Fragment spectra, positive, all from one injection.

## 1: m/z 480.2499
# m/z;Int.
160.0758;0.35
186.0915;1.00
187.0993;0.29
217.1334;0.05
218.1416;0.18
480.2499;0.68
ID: Ion formula probably C27H34N3O5+. Confidence 0.64. Collision energy 27.5.
Peak assignments: 160.0758 = C10H10NO+; 186.0915 = C12H12NO+; 187.0993 = C12H13NO+•; 217.1334 = C13H17N2O+; 218.1416 = C13H18N2O+•; 480.2499 = C27H34N3O5+ precursor

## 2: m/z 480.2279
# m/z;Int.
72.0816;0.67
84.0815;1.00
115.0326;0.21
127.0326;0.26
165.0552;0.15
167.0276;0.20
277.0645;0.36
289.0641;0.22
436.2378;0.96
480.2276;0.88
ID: Mass differences fit CO2 to 436.2378. By mass alone: 84.0815 C5H10N+. Possible markers: 84.0815 (lysine or pipecolate immonium). Collision energy 27.5.

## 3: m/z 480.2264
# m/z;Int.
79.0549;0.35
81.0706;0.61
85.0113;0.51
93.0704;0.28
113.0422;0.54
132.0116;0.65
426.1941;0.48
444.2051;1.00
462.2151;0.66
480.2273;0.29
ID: Ion C21H38NO9S+, likely [M+H]+ of C21H37NO9S; structure open. Confidence 0.77. Collision energy 27.5.
Peak assignments: 79.0549 = C6H7+; 81.0706 = C6H9+; 85.0113 = C4H5S+; 93.0704 = C7H9+; 113.0422 = C6H9S+; 132.0116 = C4H6NO2S+; 426.1941 = C21H32NO6S+ (3 H2O lost); 444.2051 = C21H34NO7S+ (2 H2O lost); 462.2151 = C21H36NO8S+ (H2O lost); 480.2273 = C21H38NO9S+ precursor

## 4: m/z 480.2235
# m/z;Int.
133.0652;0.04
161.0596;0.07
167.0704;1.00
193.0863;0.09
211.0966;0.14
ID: Ion formula probably C24H34NO9+. Confidence 0.73. Collision energy 27.5.
Peak assignments: 161.0596 = C10H9O2+; 167.0704 = C9H11O3+; 193.0863 = C11H13O3+; 211.0966 = C11H15O4+

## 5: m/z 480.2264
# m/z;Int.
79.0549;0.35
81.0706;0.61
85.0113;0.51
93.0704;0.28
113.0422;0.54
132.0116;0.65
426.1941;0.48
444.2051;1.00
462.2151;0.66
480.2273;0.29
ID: Ion C21H38NO9S+, likely [M+H]+ of C21H37NO9S; structure open. Confidence 0.77. Collision energy 27.5.
Peak assignments: 79.0549 = C6H7+; 81.0706 = C6H9+; 85.0113 = C4H5S+; 93.0704 = C7H9+; 113.0422 = C6H9S+; 132.0116 = C4H6NO2S+; 426.1941 = C21H32NO6S+ (3 H2O lost); 444.2051 = C21H34NO7S+ (2 H2O lost); 462.2151 = C21H36NO8S+ (H2O lost); 480.2273 = C21H38NO9S+ precursor

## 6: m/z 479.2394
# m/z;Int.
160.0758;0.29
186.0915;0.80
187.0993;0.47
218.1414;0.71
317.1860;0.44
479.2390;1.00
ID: Mass differences fit C6H10O5 to 317.1860. Candidate ion formulas, none certain: C24H35N2O8+, score 0.58. Assuming C24H35N2O8+: peaks explained: 317.1860 C18H25N2O3+, 186.0915 C12H12NO+, 160.0758 C10H10NO+. Collision energy 27.5.

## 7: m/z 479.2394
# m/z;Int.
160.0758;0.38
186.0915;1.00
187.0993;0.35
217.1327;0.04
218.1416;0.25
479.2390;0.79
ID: Candidate ion formulas, none certain: C24H35N2O8+, score 0.39. Collision energy 27.5.

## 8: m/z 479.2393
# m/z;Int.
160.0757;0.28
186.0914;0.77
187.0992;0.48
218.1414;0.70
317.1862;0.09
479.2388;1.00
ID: Mass differences fit C6H10O5 to 317.1862. Candidate ion formulas, none certain: C24H35N2O8+, score 0.59. Assuming C24H35N2O8+: main product ions: 317.1862 C18H25N2O3+, 186.0914 C12H12NO+, 160.0757 C10H10NO+. Collision energy 27.5.

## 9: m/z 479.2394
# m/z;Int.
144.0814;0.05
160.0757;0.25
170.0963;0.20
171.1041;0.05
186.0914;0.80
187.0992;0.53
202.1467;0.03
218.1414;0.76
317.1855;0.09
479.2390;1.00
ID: Candidate ion formulas, none certain: C24H35N2O8+, score 0.58. Assuming C24H35N2O8+: peaks explained: 317.1855 C18H25N2O3+, 186.0914 C12H12NO+, 170.0963 C12H12N+, 160.0757 C10H10NO+, 144.0814 C10H10N+. Collision energy 27.5.

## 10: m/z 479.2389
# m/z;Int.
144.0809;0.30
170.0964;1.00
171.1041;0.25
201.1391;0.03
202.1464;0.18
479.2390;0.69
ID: Candidate ion formulas, none certain: C24H35N2O8+, score 0.57. Assuming C24H35N2O8+: fragment formulas: 170.0964 C12H12N+, 144.0809 C10H10N+. Collision energy 27.5.

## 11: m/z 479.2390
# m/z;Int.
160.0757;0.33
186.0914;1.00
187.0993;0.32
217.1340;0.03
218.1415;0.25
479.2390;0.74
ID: Candidate ion formulas, none certain: C24H35N2O8+, score 0.54. Assuming C24H35N2O8+: peaks explained: 186.0914 C12H12NO+, 160.0757 C10H10NO+. Collision energy 27.5.

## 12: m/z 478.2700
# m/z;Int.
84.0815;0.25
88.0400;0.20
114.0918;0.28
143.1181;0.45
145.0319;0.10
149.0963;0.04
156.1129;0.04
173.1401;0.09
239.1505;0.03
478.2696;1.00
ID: By mass alone: 173.1401 C7H17N4O+, 156.1129 C7H14N3O+, 149.0963 C10H13O+, 143.1181 C7H15N2O+, 114.0918 C6H12NO+, 88.0400 C3H6NO2+. Collision energy 27.5.

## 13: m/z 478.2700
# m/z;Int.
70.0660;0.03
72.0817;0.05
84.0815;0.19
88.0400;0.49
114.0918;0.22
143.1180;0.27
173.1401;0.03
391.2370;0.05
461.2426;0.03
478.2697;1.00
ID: By mass alone: 173.1401 C7H17N4O+, 143.1180 C7H15N2O+, 114.0918 C6H12NO+, 88.0400 C3H6NO2+, 84.0815 C5H10N+. Possible markers: 84.0815 (lysine or pipecolate immonium). Candidate ion formulas, none certain: C20H40N5O6S+, score 0.43. Collision energy 27.5.

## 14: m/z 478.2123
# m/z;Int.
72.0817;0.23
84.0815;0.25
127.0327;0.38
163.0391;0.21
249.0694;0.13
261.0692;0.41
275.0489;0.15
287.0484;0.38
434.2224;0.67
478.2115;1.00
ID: Mass differences fit CO2 to 434.2224. By mass alone: 84.0815 C5H10N+. Possible markers: 84.0815 (lysine or pipecolate immonium). Collision energy 27.5.

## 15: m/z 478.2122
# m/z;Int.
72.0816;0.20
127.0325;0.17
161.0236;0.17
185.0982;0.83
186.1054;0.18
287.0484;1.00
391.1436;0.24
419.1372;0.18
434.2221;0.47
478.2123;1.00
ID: Mass differences fit CO2 to 434.2221. Collision energy 27.5.

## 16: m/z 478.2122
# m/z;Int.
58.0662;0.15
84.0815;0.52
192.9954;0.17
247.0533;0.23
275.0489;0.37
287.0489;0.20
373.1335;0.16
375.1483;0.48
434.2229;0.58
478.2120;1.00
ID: Mass differences fit CO2 to 434.2229. By mass alone: 84.0815 C5H10N+. Possible markers: 84.0815 (lysine or pipecolate immonium). Collision energy 27.5.

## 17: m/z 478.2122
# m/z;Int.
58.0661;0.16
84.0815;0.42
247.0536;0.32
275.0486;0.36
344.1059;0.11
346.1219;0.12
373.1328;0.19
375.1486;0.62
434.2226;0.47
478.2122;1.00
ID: Mass differences fit CO2 to 434.2226. By mass alone: 84.0815 C5H10N+. Possible markers: 84.0815 (lysine or pipecolate immonium). Collision energy 27.5.

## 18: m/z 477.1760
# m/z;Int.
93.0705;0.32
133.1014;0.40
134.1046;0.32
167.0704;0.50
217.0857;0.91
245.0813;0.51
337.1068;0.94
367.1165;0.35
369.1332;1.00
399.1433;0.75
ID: Ion formula probably C24H29O10+. Confidence 0.84. Collision energy 27.5.
Peak assignments: 93.0705 = C7H9+; 133.1014 = C10H13+; 167.0704 = C9H11O3+; 217.0857 = C13H13O3+; 245.0813 = C14H13O4+; 369.1332 = C21H21O6+; 399.1433 = C22H23O7+ (C2H6O3 lost)

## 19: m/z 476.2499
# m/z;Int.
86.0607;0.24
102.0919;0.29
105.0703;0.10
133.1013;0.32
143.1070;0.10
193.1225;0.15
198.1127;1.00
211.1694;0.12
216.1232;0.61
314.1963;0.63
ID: Ion formula probably C22H38NO10+. Confidence 0.81. Collision energy 27.5.
Peak assignments: 86.0607 = C4H8NO+; 102.0919 = C5H12NO+; 105.0703 = C8H9+; 133.1013 = C10H13+; 143.1070 = C8H15O2+; 193.1225 = C12H17O2+; 198.1127 = C10H16NO3+; 211.1694 = C13H23O2+; 216.1232 = C10H18NO4+; 314.1963 = C16H28NO5+

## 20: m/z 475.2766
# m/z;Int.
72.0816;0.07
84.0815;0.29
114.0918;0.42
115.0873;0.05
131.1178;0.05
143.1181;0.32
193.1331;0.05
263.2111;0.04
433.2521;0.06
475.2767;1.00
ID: By mass alone: 143.1181 C7H15N2O+, 131.1178 C6H15N2O+, 115.0873 C5H11N2O+, 114.0918 C6H12NO+. Collision energy 27.5.

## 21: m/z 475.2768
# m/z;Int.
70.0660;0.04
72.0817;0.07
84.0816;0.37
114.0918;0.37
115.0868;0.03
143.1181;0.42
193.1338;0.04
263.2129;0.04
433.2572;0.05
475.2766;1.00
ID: By mass alone: 143.1181 C7H15N2O+, 115.0868 C5H11N2O+, 114.0918 C6H12NO+. Collision energy 27.5.

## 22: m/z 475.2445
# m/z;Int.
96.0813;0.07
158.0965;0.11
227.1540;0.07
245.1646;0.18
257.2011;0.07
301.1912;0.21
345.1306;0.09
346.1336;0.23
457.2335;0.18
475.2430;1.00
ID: Mass differences fit H2O to 457.2335. By mass alone: 158.0965 C11H12N+, 96.0813 C6H10N+. Collision energy 27.5.

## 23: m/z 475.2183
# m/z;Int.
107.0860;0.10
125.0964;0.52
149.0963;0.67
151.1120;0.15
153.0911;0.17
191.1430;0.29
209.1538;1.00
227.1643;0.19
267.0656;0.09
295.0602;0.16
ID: Ion C22H35O11+, likely [M+H]+ of C22H34O11; structure open. Confidence 0.80. Collision energy 27.5.
Peak assignments: 107.0860 = C8H11+; 125.0964 = C8H13O+; 149.0963 = C10H13O+; 151.1120 = C10H15O+; 153.0911 = C9H13O2+; 191.1430 = C13H19O+; 209.1538 = C13H21O2+; 227.1643 = C13H23O3+

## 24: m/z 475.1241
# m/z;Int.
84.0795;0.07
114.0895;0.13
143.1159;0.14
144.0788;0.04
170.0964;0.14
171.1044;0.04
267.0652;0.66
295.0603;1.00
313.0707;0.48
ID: Ion formula probably C23H23O11+. Confidence 0.57. Collision energy 27.5.
Peak assignments: 267.0652 = C16H11O4+; 295.0603 = C17H11O5+; 313.0707 = C17H13O6+

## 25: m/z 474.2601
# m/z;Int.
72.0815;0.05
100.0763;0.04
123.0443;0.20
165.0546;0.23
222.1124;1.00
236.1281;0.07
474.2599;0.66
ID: [M+H]+ of C25H35N3O6, probably Di-dihydrocaffeoyl spermidine, O=C(CCc1ccc(O)c(O)c1)NCCCCNCCCNC(=O)CCc1ccc(O)c(O)c1. Confidence 0.82. Collision energy 27.5.
Possible structures for C25H35N3O6 [M+H]+ (probability): 0.82 Di-dihydrocaffeoyl spermidine, O=C(CCc1ccc(O)c(O)c1)NCCCCNCCCNC(=O)CCc1ccc(O)c(O)c1; 0.06 NCCCCN(CCCNC(=O)CCc1ccc(O)c(O)c1)C(=O)CCc1ccc(O)c(O)c1; 0.03 NCCCNCCCCN(C(=O)CCc1ccc(O)c(O)c1)C(=O)CCc1ccc(O)c(O)c1; 0.03 NCCCN(CCCCNC(=O)CCc1ccc(O)c(O)c1)C(=O)CCc1ccc(O)c(O)c1; 0.06 other
Peak assignments: 72.0815 = C4H10N+; 123.0443 = C7H7O2+; 165.0546 = C9H9O3+; 222.1124 = C12H16NO3+; 236.1281 = C13H18NO3+; 474.2599 = C25H36N3O6+ precursor

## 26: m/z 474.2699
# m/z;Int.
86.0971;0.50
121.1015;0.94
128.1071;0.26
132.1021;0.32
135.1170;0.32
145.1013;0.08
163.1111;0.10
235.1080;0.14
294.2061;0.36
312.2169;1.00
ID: Ion formula probably C23H40NO9+. Confidence 0.86. Collision energy 27.5.
Peak assignments: 86.0971 = C5H12N+; 121.1015 = C9H13+; 128.1071 = C7H14NO+; 132.1021 = C6H14NO2+; 135.1170 = C10H15+; 145.1013 = C11H13+; 163.1111 = C11H15O+; 294.2061 = C17H28NO3+; 312.2169 = C17H30NO4+

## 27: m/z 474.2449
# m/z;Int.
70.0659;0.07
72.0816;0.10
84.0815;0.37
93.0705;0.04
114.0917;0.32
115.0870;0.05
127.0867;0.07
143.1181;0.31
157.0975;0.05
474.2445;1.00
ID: By mass alone: 157.0975 C7H13N2O2+, 143.1181 C7H15N2O+, 127.0867 C6H11N2O+, 115.0870 C5H11N2O+, 114.0917 C6H12NO+, 93.0705 C7H9+, 84.0815 C5H10N+. Possible markers: 84.0815 (lysine or pipecolate immonium). Candidate ion formulas, none certain: C21H36N3O9+, score 0.40. Collision energy 27.5.

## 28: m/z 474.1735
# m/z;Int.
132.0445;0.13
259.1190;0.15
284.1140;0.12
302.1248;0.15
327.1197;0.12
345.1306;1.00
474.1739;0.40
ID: [M+H]+ of C20H23N7O7, probably Folinic acid, Nc1nc(=O)c2c([nH]1)NCC(CNc1ccc(C(=O)NC(CCC(=O)O)C(=O)O)cc1)N2C=O. Likely class: Carboxylic acids and derivatives. Confidence 0.73. Collision energy 27.5.
Possible structures for C20H23N7O7 [M+H]+ (probability): 0.73 Folinic acid, Nc1nc(=O)c2c([nH]1)NCC(CNc1ccc(C(=O)NC(CCC(=O)O)C(=O)O)cc1)N2C=O; 0.05 CN1C(=O)c2nc(N)nc(=O)n2CC1CNc1ccc(C(=O)NC(CCC(=O)O)C(=O)O)cc1; 0.03 10-Formyltetrahydrofolate, Nc1nc2c(c(=O)[nH]1)NC(CN(C=O)c1ccc(C(=O)NC(CCC(=O)O)C(=O)O)cc1)CN2; 0.19 other
Peak assignments: 132.0445 = C8H6NO+; 345.1306 = C15H17N6O4+; 474.1739 = C20H24N7O7+ precursor

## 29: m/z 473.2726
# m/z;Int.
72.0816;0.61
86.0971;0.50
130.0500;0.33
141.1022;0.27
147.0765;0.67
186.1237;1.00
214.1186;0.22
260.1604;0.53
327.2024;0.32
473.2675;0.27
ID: By mass alone: 147.0765 C5H11N2O3+, 141.1022 C7H13N2O+, 130.0500 C5H8NO3+, 86.0971 C5H12N+. Possible markers: 86.0971 (leucine or isoleucine immonium). Collision energy 27.5.

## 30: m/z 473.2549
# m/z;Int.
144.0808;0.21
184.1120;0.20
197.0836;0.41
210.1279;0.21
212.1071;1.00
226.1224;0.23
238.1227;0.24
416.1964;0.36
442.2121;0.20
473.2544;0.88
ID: Ion C28H33N4O3+, likely [M+H]+ of C28H32N4O3; structure open. Confidence 0.84. Collision energy 27.5.
Possible structures for C28H32N4O3 [M+H]+ (probability): 0.14 COc1ccc(C(NC(=O)C2CCCN2C(=O)NCc2ccccc2C)c2ccccc2C)cn1; 0.86 other
Peak assignments: 144.0808 = C10H10N+; 184.1120 = C13H14N+; 197.0836 = C13H11NO+•; 210.1279 = C15H16N+; 212.1071 = C14H14NO+; 226.1224 = C15H16NO+; 238.1227 = C16H16NO+; 416.1964 = C25H26N3O3+ (C3H7N lost); 442.2121 = C27H28N3O3+ (CH5N lost); 473.2544 = C28H33N4O3+ precursor

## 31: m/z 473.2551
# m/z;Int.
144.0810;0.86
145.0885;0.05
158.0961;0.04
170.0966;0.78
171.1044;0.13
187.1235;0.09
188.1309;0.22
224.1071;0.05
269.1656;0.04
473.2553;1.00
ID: Ion formula probably C28H33N4O3+. Confidence 0.64. Collision energy 27.5.
Peak assignments: 144.0810 = C10H10N+; 158.0961 = C11H12N+; 170.0966 = C12H12N+; 171.1044 = C12H13N+•; 187.1235 = C12H15N2+; 188.1309 = C12H16N2+•; 224.1071 = C15H14NO+; 269.1656 = C17H21N2O+; 473.2553 = C28H33N4O3+ precursor

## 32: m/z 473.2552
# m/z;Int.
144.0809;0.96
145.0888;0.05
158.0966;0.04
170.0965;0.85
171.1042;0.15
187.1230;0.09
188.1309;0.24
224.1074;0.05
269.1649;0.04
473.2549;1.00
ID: Ion formula probably C28H33N4O3+. Confidence 0.64. Collision energy 27.5.
Peak assignments: 144.0809 = C10H10N+; 158.0966 = C11H12N+; 170.0965 = C12H12N+; 171.1042 = C12H13N+•; 187.1230 = C12H15N2+; 188.1309 = C12H16N2+•; 224.1074 = C15H14NO+; 473.2549 = C28H33N4O3+ precursor

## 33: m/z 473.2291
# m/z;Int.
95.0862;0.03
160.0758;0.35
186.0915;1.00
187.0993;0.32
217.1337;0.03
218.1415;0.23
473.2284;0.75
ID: Candidate ion formulas, none certain: C25H33N2O7+, score 0.26. Collision energy 27.5.

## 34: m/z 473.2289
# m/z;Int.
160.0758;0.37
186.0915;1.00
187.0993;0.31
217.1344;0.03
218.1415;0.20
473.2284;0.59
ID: Candidate ion formulas, none certain: C25H33N2O7+, score 0.64. Assuming C25H33N2O7+: peaks explained: 186.0915 C12H12NO+, 160.0758 C10H10NO+. Collision energy 27.5.

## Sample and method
Species named by the depositors: Selaginella moellendorffii
Acquired on: Q Exactive
Study: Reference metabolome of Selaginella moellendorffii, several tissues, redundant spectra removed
